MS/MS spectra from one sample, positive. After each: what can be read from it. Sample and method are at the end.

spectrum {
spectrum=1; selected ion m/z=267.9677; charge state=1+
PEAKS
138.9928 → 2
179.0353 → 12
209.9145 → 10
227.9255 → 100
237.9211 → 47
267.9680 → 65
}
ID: Likely inorganic or metal-containing ion. Retention 121 s.

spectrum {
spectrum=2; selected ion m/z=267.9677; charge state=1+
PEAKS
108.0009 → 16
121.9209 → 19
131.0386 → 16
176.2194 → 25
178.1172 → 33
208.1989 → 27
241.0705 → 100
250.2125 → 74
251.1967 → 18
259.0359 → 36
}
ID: Likely inorganic or metal-containing ion. A better scan would help confirm this. Retention 122 s.

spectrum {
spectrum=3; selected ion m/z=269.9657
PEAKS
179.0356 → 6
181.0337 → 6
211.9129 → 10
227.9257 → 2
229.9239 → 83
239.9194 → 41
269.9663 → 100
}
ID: Likely inorganic or metal-containing ion. Retention 122 s.

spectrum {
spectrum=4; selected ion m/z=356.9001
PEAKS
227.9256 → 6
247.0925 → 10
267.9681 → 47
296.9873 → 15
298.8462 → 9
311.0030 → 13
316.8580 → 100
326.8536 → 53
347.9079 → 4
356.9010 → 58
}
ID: Likely inorganic or metal-containing ion. Retention 123 s.

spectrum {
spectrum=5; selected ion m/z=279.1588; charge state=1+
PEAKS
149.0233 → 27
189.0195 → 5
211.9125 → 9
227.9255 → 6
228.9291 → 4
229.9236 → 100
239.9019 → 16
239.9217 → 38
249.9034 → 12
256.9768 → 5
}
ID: Ion formula probably C16H23O4+. Much of the strong signal is not assigned to this ion. Retention 124 s.

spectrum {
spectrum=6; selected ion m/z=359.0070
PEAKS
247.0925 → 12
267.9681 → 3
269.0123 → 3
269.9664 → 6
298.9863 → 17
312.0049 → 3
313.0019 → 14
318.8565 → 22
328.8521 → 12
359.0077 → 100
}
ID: Neutral losses: CH2O2 to 313.0019, C2H4O2 to 298.9863. No formula scored well. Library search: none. Retention 126 s.

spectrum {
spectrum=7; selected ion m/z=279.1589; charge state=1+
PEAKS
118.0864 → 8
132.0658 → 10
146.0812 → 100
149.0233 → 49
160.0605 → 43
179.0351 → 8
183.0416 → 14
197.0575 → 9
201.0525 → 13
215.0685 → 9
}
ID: Composition C16H23O4+; not identified further. A better scan would help confirm this. Much of the strong signal is not assigned to this ion. Retention 133 s.

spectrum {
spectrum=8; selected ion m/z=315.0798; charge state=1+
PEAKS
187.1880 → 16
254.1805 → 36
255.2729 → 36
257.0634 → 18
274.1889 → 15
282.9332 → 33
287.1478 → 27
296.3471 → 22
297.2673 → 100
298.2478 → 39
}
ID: Ion formula probably C10H16N2NaO8+. Another ion of the same compound would help confirm this. Much of the strong signal is not assigned to this ion. Retention 137 s.

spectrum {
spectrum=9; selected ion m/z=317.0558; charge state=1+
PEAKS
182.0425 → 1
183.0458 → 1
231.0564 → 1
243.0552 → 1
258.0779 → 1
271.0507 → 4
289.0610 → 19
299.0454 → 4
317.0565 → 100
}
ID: Neutral losses: H2O to 299.0454, CO to 289.0610, CH2O2 to 271.0507. Tentative formulas, best first: C13H14N2NaO4S+ (85% of fragment height). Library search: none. Retention 138 s.

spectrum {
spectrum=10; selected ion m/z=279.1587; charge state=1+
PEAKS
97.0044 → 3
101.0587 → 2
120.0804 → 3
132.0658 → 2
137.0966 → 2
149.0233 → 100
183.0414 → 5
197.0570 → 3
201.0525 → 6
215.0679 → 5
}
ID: C16H23O4+; most likely C16H22O4 as [M+H]+. No structure assigned. A better scan would help confirm this. Retention 144 s.
Chance of each structure for C16H22O4 [M+H]+: Dibutyl phthalate, CCCCOC(=O)c1ccccc1C(=O)OCCCC: 0.30; Diisobutyl phthalate, CC(C)COC(=O)c1ccccc1C(=O)OCC(C)C: 0.04; Octyl hydrogen phthalate, CCCCCCCCOC(=O)c1ccccc1C(=O)O: 0.04; none of these: 0.62

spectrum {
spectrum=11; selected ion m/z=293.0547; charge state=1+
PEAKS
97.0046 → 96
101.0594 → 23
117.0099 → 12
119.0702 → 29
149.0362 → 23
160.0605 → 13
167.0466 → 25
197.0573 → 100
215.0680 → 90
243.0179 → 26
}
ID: Likely inorganic or metal-containing ion. A better scan would help confirm this. Retention 146 s.

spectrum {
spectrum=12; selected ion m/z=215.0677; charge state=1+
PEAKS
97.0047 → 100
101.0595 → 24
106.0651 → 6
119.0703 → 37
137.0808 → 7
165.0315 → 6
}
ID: Assigned ions: 119.0703 C5H11O3+, 97.0047 CH6O3P+. Ion formula probably C6H16O6P+. Class: Organic phosphonic acids and derivatives. Retention 147 s.

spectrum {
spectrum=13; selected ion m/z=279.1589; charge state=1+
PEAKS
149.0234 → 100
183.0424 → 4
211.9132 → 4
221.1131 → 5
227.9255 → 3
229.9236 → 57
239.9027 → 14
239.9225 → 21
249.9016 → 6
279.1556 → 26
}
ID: [M+H]+ of C16H22O4; a weak lead is Dibutyl phthalate, CCCCOC(=O)c1ccccc1C(=O)OCCCC or something close to it. Retention 153 s.
Chance of each structure for C16H22O4 [M+H]+: Dibutyl phthalate, CCCCOC(=O)c1ccccc1C(=O)OCCCC: 0.61; none of these: 0.39

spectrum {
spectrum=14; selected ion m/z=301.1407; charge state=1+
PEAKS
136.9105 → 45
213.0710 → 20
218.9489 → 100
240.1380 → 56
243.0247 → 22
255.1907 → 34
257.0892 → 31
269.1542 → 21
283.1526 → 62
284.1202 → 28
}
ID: Ion formula probably C16H22NaO4+. A better scan would help confirm this. Much of the strong signal is not assigned to this ion. Retention 157 s.

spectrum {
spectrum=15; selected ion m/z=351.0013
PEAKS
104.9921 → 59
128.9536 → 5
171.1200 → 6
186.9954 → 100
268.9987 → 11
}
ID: Likely salt cluster ion: C8H12O8Na5+. Retention 157 s.

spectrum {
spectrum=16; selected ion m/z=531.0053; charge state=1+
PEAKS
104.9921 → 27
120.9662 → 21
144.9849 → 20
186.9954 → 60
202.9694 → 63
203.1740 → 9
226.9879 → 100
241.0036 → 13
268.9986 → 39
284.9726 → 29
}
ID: Likely inorganic or metal-containing ion. A better scan would help confirm this. Retention 161 s.

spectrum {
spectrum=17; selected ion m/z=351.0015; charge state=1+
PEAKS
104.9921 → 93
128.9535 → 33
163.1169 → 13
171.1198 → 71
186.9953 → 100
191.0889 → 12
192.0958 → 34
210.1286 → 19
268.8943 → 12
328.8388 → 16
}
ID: Likely salt cluster ion: C8H12O8Na5+. A better scan would help confirm this. Retention 168 s.

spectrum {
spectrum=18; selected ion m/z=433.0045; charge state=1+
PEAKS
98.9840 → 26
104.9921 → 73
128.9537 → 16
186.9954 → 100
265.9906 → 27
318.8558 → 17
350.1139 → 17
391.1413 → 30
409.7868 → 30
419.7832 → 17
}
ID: Likely salt cluster ion: C10H15O10Na6+. Retention 169 s.

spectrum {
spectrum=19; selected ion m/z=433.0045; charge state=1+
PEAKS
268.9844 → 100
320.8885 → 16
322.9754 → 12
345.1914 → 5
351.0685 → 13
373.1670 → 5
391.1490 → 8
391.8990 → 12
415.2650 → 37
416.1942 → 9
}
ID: Likely salt cluster ion: C10H15O10Na6+. A better scan would help confirm this. Retention 170 s.

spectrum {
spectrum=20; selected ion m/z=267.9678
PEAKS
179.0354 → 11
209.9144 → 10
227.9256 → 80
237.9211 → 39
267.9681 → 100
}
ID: Likely inorganic or metal-containing ion. Retention 171 s.

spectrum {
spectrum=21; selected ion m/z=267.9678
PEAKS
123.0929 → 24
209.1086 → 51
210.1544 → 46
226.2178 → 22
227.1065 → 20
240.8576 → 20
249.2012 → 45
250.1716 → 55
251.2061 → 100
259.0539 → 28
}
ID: Likely inorganic or metal-containing ion. A better scan would help confirm this. Retention 172 s.

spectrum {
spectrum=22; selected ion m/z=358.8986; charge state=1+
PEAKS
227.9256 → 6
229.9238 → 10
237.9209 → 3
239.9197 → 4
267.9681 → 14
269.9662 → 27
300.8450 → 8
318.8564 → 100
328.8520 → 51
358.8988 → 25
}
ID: Likely inorganic or metal-containing ion. Retention 172 s.

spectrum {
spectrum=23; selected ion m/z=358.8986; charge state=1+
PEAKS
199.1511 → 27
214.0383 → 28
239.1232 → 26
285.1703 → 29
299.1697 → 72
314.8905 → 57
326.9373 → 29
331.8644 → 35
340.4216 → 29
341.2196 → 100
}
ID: Likely inorganic or metal-containing ion. A better scan would help confirm this. Retention 172 s.

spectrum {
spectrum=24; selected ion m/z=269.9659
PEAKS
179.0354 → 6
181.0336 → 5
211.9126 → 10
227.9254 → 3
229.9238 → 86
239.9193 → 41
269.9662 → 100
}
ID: Likely inorganic or metal-containing ion. Retention 175 s.

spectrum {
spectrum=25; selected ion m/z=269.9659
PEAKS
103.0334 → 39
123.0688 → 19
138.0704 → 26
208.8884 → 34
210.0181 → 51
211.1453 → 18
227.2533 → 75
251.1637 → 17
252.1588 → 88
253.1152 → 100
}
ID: Likely inorganic or metal-containing ion. A better scan would help confirm this. Retention 176 s.

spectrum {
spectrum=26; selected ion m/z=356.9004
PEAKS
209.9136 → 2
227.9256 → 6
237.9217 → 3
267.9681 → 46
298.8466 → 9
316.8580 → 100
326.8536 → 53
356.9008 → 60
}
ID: Likely inorganic or metal-containing ion. Retention 177 s.

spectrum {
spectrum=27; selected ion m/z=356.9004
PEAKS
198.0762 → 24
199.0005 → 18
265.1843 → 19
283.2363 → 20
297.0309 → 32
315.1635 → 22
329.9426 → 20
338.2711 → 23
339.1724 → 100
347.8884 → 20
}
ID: Likely inorganic or metal-containing ion. A better scan would help confirm this. Retention 178 s.

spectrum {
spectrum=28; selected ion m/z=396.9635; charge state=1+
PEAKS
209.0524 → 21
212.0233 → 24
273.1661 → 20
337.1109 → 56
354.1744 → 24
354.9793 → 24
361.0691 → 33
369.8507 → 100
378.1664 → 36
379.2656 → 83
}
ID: Likely inorganic or metal-containing ion. A better scan would help confirm this. Retention 181 s.

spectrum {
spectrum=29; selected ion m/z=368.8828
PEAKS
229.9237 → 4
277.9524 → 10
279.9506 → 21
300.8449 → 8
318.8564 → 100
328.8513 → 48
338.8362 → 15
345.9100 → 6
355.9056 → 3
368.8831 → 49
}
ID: Likely inorganic or metal-containing ion. Retention 181 s.

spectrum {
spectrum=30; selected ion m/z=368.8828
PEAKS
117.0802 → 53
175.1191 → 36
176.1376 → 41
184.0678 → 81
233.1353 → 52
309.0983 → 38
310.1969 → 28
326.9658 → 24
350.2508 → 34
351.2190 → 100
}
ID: Likely inorganic or metal-containing ion. A better scan would help confirm this. Retention 182 s.

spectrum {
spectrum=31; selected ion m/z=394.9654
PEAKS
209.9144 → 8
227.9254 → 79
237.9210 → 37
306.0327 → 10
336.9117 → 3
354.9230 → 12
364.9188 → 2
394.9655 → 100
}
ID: Likely inorganic or metal-containing ion. Retention 182 s.

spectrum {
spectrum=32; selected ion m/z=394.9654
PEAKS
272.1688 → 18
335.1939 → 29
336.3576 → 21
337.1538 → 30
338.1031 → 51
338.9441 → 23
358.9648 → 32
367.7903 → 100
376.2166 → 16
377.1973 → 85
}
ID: Likely inorganic or metal-containing ion. A better scan would help confirm this. Retention 183 s.

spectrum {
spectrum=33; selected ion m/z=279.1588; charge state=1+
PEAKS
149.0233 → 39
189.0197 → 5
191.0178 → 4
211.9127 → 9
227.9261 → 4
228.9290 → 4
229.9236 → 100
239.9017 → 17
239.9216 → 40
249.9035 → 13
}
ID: Ion formula probably C16H23O4+. Much of the strong signal is not assigned to this ion. Retention 185 s.

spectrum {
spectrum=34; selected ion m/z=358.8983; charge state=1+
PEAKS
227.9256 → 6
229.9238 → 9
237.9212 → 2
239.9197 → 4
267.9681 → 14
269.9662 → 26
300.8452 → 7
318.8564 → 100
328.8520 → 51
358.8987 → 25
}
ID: Likely inorganic or metal-containing ion. Retention 186 s.

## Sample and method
Organism or sample type: Homo sapiens
Acquired on: LTQ Velos ETD
Material: blood plasma
Clinical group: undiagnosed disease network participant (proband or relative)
Method: LC-MS/MS lipidomics positive mode
Dataset: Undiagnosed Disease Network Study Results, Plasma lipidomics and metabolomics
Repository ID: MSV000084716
